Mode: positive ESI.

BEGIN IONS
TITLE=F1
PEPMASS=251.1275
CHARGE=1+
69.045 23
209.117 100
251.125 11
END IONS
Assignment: Likely formula C14H18O4 ([M+H]+, ion C14H19O4+). A better scan would help confirm this. Estimated probability 0.77. Retention time: 4.5 min.
Peaks:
  251.125 C14H19O4+ (precursor)
  209.117 C12H17O3+ (C2H2O lost)
Candidates, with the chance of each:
  0.15 CCCCCc1oc(CCC(=O)O)c(C(=O)O)c1C as [M+H-H2O]+
  0.05 (5-methoxy-2,2-dimethyl-3,4-dihydrochromen-7-yl) acetate, COc1cc(OC(C)=O)cc2c1CCC(C)(C)O2 as [M+H]+
  0.04 (7-methoxy-2,2-dimethyl-3,4-dihydrochromen-6-yl) acetate, COc1cc2c(cc1OC(C)=O)CCC(C)(C)O2 as [M+H]+
  0.03 Trichorin B, COc1ccc(C=C(C)C)c(OC(C)=O)c1OC as [M+H]+
  0.73 something else

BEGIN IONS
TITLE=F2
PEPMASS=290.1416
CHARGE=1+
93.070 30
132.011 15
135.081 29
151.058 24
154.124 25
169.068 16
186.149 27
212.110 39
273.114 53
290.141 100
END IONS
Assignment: Likely formula C13H23NO4S ([M+H]+, ion C13H24NO4S+). Likely class: Carboxylic acids and derivatives. Estimated probability 0.94. Retention time: 3.4 min.
Peaks:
  290.141 C13H24NO4S+ (precursor)
  212.110 C11H18NOS+ (C2H6O3 lost)
  186.149 C10H20NO2+
  169.068 C9H13OS+
  151.058 C9H11S+
  135.081 C9H11O+
  132.011 C4H6NO2S+
  93.070 C7H9+
Candidates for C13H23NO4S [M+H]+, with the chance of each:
  0.19 COC(=O)CCCCCCCC1NC(C(=O)O)CS1 (in silico)
  0.81 something else

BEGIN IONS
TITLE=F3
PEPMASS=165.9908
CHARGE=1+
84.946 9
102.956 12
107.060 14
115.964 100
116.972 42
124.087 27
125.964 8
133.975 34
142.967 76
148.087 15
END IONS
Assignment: Likely inorganic or metal-containing ion. Estimated probability 0.80. Retention time: 11.9 min.

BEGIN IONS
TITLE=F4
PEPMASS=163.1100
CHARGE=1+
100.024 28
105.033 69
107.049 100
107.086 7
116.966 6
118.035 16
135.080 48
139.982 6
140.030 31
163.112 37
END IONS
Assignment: Likely formula C11H14O ([M+H]+, ion C11H15O+). Estimated probability 0.85. Retention time: 4.4 min.
Peaks:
  163.112 C11H15O+ (precursor)
  135.080 C9H11O+ (C2H4 lost)
  107.086 C8H11+ (C3H4O lost)
  107.049 C7H7O+ (C4H8 lost)
  105.033 C7H5O+ (C4H10 lost)

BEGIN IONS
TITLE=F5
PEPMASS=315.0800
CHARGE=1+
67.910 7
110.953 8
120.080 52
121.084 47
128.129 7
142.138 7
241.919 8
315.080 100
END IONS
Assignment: The ion is C10H16N2NaO8+. This ion alone may not settle the call. Retention time: 2.9 min.

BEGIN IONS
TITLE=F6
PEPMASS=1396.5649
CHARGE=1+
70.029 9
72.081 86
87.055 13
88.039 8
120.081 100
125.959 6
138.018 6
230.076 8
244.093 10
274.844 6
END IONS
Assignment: Fragments with one fitting formula: 120.081 C8H10N+, 88.039 C3H6NO2+, 87.055 C3H7N2O+, 72.081 C4H10N+, 70.029 C3H4NO+. No formula scored well. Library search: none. Retention time: 3.4 min.

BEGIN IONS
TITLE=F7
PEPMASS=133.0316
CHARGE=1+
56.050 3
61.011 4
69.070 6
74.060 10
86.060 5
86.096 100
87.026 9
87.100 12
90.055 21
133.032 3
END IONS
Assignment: Fragments with one fitting formula: 69.070 C5H9+. No formula scored well. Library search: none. Retention time: 0.4 min.

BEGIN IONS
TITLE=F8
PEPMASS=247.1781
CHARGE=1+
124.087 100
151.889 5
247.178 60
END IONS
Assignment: Tentative composition C13H24N2NaO+. This ion alone may not settle the call. Retention time: 4.7 min.

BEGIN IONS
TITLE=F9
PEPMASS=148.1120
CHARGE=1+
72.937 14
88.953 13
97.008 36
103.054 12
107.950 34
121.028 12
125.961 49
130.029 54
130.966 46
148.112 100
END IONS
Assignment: Losses from the precursor: C2H7N to 103.054. Fragments with one fitting formula: 103.054 C8H7+. No formula scored well. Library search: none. Retention time: 0.8 min.

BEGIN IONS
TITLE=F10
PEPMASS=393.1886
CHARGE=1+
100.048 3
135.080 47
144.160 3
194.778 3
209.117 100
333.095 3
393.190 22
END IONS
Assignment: Fragments with one fitting formula: 135.080 C9H11O+. Ranked ion formulas (unconfirmed): C19H30NaO7+ (72% of fragment height). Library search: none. Retention time: 4.0 min.

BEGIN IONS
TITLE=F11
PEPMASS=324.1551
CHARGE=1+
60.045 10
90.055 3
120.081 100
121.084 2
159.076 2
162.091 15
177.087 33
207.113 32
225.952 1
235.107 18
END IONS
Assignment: Likely Phe-Ser-Ala, CC(NC(=O)C(CO)NC(=O)C(N)Cc1ccccc1)C(=O)O or a close isomer (C15H21N3O5, [M+H]+). Estimated probability 0.72. Retention time: 3.4 min.
Peaks:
  235.107 C12H15N2O3+ (C3H7NO2 lost)
  207.113 C11H15N2O2+
  177.087 C6H13N2O4+
  162.091 C10H12NO+
  120.081 C8H10N+
  60.045 C2H6NO+
Candidates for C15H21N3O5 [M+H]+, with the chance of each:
  0.72 Phe-Ser-Ala, CC(NC(=O)C(CO)NC(=O)C(N)Cc1ccccc1)C(=O)O
  0.28 something else

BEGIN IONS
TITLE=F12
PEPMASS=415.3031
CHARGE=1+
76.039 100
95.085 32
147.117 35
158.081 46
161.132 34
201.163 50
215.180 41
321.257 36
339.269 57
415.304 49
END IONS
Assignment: Fragments with one fitting formula: 161.132 C12H17+, 158.081 C7H12NO3+, 147.117 C11H15+, 95.085 C7H11+, 76.039 C2H6NO2+. No formula scored well. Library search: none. Retention time: 4.5 min.

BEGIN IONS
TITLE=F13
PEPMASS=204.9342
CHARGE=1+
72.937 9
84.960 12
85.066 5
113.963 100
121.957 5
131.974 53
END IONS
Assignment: Likely inorganic or metal-containing ion. Estimated probability 0.80. Retention time: 12.2 min.

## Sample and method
Source: Homo sapiens
Acquired on: Q Exactive
Sample: material: blood plasma; sampling clock time: 11:15; method: C18 positive mode Q Exactive; extract: methanol-water (4:1); time: Visit2; clinical group: sleep deprivation
Dataset: ONR Primary - Human-Plasma
